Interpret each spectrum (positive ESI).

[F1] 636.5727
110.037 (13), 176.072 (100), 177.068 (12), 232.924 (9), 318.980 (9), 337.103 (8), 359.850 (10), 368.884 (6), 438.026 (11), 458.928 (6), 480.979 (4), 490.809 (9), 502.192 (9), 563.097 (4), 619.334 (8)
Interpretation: Tentative formulas, best first: C43H74NO2+, score 0.11. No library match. RT 122 s.

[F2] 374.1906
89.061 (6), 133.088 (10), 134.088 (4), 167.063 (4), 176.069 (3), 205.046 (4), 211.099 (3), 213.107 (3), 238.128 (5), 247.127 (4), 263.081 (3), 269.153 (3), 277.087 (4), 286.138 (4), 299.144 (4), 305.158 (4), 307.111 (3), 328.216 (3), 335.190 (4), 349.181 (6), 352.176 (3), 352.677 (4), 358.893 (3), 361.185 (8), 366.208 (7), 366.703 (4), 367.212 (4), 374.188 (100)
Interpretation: By mass alone: 89.061 C4H9O2+. No formula scored well. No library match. RT 179 s.

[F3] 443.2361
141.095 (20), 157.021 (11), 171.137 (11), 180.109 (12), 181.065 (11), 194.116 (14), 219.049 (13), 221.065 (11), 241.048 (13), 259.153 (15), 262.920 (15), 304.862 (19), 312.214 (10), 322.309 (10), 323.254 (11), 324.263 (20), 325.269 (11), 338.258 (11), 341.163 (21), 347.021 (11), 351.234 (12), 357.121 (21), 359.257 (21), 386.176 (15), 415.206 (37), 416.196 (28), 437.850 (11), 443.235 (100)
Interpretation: Mass differences fit C2H4 to 415.206. No formula scored well. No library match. RT 309 s.

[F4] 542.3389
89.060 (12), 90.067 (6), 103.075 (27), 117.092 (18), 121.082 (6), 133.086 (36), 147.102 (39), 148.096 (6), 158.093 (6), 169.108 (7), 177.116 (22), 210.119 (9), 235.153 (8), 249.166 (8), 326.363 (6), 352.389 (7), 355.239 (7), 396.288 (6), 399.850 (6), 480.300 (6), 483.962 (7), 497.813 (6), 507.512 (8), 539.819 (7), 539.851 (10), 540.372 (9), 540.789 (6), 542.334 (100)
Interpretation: By mass alone: 148.096 C6H14NO3+, 89.060 C4H9O2+. No formula scored well. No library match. RT 321 s.

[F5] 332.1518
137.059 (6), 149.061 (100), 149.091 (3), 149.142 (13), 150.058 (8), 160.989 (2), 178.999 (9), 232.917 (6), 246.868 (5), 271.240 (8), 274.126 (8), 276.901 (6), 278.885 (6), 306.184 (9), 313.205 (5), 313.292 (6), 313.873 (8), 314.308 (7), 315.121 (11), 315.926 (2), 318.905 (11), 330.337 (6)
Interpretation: Best ion formula, uncertain: C18H22NO5+. A better scan would help confirm this. Confidence 0.76. RT 325 s.
Candidates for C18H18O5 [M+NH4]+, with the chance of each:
- 27% Diethylene glycol dibenzoate, O=C(OCCOCCOC(=O)c1ccccc1)c1ccccc1
- 73% other

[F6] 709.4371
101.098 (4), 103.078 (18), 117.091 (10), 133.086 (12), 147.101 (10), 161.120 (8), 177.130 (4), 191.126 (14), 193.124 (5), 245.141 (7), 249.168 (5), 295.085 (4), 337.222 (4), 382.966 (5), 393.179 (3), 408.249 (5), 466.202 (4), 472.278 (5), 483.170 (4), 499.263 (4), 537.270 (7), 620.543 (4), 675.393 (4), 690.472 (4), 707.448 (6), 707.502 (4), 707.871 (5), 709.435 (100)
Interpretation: By mass alone: 101.098 C6H13O+. No formula scored well. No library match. RT 325 s.

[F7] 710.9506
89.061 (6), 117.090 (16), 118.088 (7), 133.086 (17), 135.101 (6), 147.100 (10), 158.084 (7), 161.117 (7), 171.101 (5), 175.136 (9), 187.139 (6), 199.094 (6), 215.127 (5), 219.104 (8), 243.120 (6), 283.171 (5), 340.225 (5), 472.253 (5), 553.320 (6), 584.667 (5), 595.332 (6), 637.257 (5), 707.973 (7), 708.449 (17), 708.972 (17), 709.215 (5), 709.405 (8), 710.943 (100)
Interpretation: By mass alone: 135.101 C6H15O3+, 89.061 C4H9O2+. No formula scored well. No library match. RT 338 s.

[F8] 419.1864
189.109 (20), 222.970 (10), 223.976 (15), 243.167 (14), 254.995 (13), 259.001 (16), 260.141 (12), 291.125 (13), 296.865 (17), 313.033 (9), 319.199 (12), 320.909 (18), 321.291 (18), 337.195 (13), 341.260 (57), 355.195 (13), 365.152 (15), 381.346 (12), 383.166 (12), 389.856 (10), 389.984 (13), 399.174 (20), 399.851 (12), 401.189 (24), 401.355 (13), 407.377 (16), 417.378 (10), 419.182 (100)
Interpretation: Mass differences fit 2 H2O to 383.166, 3 H2O to 365.152. No formula scored well. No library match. RT 368 s.

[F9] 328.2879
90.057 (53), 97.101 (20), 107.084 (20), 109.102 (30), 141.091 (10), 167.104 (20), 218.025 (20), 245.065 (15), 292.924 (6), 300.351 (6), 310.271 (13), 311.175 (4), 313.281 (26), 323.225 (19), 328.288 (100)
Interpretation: Ion formula C19H38NO3+; adduct and structure open. A better scan would help confirm this. RT 427 s.

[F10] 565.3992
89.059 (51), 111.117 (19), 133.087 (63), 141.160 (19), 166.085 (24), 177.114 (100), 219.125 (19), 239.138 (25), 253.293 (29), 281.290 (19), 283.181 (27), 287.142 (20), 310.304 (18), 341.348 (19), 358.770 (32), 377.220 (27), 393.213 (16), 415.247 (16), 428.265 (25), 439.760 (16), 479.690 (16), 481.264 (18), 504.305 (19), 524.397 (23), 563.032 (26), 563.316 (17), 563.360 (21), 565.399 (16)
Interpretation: By mass alone: 111.117 C8H15+, 89.059 C4H9O2+. No formula scored well. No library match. RT 496 s.

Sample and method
Species: Homo sapiens
Mass spectrometer: maXis
Study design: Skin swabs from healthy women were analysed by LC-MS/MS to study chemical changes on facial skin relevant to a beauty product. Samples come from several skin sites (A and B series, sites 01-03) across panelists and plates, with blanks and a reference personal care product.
Material: facial skin swab
Method: C18 reverse phase, ESI positive, maXis
Extract: ethanol-water 1:1
Clinical group: healthy
Title: Shiseido skin samples
Tags: skin, beauty products
